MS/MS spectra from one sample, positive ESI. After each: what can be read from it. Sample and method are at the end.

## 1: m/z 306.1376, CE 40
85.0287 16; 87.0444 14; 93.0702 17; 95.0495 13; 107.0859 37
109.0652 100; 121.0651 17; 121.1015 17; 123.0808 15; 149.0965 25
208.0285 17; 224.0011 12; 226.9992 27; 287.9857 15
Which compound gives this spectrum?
Ion formula probably C13H24NO5S+.
Assigned peaks: 208.0285 C6H10NO5S+ (C7H14 lost); 149.0965 C10H13O+ (C3H11NO4S lost); 123.0808 C8H11O+ (C5H13NO4S lost); 121.1015 C9H13+ (C4H11NO5S lost); 121.0651 C8H9O+ (C5H15NO4S lost); 109.0652 C7H9O+ (C6H15NO4S lost); 107.0859 C8H11+ (C5H13NO5S lost); 95.0495 C6H7O+; 93.0702 C7H9+; 87.0444 C4H7O2+; 85.0287 C4H5O2+

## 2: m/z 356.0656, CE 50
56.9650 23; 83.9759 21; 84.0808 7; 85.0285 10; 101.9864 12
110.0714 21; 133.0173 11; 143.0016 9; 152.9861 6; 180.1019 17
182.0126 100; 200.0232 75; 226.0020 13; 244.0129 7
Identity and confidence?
Likely calcium adduct ion: CaC13H18NO8+.

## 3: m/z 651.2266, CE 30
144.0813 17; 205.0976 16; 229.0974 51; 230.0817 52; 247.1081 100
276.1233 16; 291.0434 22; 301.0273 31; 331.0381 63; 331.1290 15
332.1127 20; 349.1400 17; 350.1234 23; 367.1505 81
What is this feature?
Small ions: 144.0813 C10H10N+.

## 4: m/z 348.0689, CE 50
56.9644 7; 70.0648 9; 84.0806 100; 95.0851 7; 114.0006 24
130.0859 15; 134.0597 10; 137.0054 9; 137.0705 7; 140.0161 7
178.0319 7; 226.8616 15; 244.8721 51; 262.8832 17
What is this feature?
Small ions: 84.0806 C5H10N+, 70.0648 C4H8N+.

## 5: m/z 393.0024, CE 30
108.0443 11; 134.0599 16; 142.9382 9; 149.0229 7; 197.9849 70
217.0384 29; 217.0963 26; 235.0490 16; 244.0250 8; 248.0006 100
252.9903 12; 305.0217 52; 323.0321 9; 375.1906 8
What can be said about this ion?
Small ions: 134.0599 C8H8NO+, 108.0443 C6H6NO+.

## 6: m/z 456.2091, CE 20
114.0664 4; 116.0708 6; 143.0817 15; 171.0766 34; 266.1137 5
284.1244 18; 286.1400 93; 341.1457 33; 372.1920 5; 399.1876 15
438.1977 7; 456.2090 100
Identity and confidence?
C19H30N5O8+; most likely C19H29N5O8 as [M+H]+. No structure assigned. This scan alone may not settle the call.
Assigned peaks: 456.2090 C19H30N5O8+ precursor; 399.1876 C17H27N4O7+ (C2H3NO lost); 341.1457 C14H21N4O6+ (C5H9NO2 lost); 286.1400 C12H20N3O5+ (C7H10N2O3 lost); 284.1244 C12H18N3O5+ (C7H12N2O3 lost); 266.1137 C12H16N3O4+ (C7H14N2O4 lost); 171.0766 C7H11N2O3+; 143.0817 C6H11N2O2+; 116.0708 C5H10NO2+; 114.0664 C4H8N3O+
Ranked candidates for C19H29N5O8 [M+H]+: NCC(=O)N1CC(O)CC1C(=O)N1CC(O)CC1C(=O)NCC(=O)N1CCCC1C(=O)O (in silico) (20%); something else (80%)

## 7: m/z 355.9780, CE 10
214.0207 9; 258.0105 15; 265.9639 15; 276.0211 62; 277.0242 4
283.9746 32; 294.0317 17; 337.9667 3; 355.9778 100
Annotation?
Reads as metal adduct ion.

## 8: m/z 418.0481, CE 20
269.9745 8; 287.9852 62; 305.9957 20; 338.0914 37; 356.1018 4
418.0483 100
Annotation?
Neutral losses: SO3 to 338.0914. Candidate ion formulas, none certain: C12H20NO11S2+, score 0.20.

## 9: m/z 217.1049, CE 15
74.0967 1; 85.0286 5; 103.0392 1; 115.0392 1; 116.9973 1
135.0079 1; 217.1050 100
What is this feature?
Small ions: 74.0967 C4H12N+.

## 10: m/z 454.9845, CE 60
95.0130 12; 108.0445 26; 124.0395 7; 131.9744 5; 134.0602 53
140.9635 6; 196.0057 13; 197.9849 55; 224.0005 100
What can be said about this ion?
Small ions: 124.0395 C6H6NO2+, 108.0445 C6H6NO+, 95.0130 C5H3O2+.

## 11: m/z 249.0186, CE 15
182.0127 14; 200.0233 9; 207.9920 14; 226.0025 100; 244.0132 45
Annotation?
Reads as metal adduct ion.

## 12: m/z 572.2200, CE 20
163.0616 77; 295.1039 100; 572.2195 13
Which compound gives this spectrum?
Ion formula probably C23H34N5O12+.
Assigned peaks: 572.2195 C23H34N5O12+ precursor; 295.1039 C12H15N4O5+; 163.0616 C7H7N4O+

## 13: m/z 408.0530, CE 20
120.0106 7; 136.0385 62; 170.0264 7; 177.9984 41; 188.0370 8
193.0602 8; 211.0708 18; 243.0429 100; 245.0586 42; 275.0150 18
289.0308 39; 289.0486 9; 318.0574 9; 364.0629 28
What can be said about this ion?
Neutral losses: CO2 to 364.0629.

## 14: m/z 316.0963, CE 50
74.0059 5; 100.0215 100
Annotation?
Ion formula probably C12H18N3O5S+.
Assigned peaks: 100.0215 C4H6NS+; 74.0059 C2H4NS+

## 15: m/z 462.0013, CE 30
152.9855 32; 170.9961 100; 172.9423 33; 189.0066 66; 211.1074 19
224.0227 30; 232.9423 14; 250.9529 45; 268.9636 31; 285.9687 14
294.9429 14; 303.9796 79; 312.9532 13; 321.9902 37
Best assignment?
Reads as inorganic or metal-containing ion.

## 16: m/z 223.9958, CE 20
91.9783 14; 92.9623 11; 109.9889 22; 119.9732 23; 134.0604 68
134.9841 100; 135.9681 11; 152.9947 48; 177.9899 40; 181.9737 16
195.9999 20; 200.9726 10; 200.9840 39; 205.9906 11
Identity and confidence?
Reads as inorganic or metal-containing ion.

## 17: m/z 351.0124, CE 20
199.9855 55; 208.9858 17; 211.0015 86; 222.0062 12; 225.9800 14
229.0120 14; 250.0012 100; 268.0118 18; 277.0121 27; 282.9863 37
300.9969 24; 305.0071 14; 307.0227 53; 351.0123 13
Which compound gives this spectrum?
Neutral losses: CO2 to 307.0227, CH2O2 to 305.0071, C2H2O3 to 277.0121.

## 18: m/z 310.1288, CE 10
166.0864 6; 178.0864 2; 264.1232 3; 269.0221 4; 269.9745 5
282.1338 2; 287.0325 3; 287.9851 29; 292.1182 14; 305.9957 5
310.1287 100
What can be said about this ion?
Neutral losses: H2O to 292.1182, CH2O2 to 264.1232.

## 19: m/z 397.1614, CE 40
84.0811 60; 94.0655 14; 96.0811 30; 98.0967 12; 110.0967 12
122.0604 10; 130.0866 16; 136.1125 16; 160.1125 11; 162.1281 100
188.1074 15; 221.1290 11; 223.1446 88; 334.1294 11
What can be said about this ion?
Ion formula probably C18H25N2O8+.
Assigned peaks: 334.1294 C17H20NO6+ (CH5NO2 lost); 223.1446 C12H19N2O2+ (C6H6O6 lost); 221.1290 C12H17N2O2+ (C6H8O6 lost); 188.1074 C12H14NO+; 162.1281 C11H16N+; 160.1125 C11H14N+; 136.1125 C9H14N+; 130.0866 C6H12NO2+; 122.0604 C7H8NO+; 110.0967 C7H12N+; 98.0967 C6H12N+; 96.0811 C6H10N+; 94.0655 C6H8N+; 84.0811 C5H10N+

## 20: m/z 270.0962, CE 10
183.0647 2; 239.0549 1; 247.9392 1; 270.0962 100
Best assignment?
Ion formula probably C10H17NNaO6+. This scan alone may not settle the call.

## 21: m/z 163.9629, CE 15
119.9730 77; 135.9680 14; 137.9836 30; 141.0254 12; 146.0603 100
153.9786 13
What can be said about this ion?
Neutral losses: CO to 135.9680, CO2 to 119.9730.

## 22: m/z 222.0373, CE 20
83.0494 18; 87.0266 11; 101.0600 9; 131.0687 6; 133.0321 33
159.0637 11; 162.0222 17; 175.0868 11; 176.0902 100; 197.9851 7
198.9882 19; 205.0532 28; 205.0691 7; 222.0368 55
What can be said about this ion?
Small ions: 83.0494 C5H7O+.

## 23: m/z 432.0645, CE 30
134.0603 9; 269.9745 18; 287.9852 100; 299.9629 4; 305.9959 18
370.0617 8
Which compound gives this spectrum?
No annotation.

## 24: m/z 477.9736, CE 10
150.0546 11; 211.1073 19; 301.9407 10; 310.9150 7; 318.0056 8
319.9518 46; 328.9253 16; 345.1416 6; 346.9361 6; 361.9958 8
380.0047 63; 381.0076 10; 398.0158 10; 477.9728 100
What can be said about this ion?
Neutral losses: SO3 to 398.0158, C6H8O6 to 301.9407.

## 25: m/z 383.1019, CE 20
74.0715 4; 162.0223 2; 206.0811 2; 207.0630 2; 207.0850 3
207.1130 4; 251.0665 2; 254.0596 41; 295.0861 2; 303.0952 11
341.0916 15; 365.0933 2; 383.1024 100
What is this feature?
Neutral losses: C2H2O to 341.0916, C5H7NO3 to 254.0596. Small ions: 74.0715 C2H8N3+.

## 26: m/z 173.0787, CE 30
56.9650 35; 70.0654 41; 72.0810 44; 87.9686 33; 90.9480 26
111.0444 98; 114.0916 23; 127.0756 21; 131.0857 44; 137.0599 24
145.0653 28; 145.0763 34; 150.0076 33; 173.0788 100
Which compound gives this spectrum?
Small ions: 70.0654 C4H8N+.

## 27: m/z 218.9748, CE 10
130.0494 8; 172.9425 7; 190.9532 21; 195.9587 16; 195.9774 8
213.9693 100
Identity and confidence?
Reads as inorganic or metal-containing ion.

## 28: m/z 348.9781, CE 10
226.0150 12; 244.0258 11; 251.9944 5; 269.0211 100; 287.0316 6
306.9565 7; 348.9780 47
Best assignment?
Neutral losses: SO3 to 269.0211. Candidate ion formulas, none certain: C10H6FN2O9S+, score 0.46.

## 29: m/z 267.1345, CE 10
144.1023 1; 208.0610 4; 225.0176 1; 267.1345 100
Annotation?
The ion is C13H19N2O4+. This scan alone may not settle the call.
Assigned peaks: 267.1345 C13H19N2O4+ precursor; 208.0610 C10H10NO4+ (C3H9N lost); 144.1023 C7H14NO2+ (C6H5NO2 lost)

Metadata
Organism listed for the study: Homo sapiens
Title: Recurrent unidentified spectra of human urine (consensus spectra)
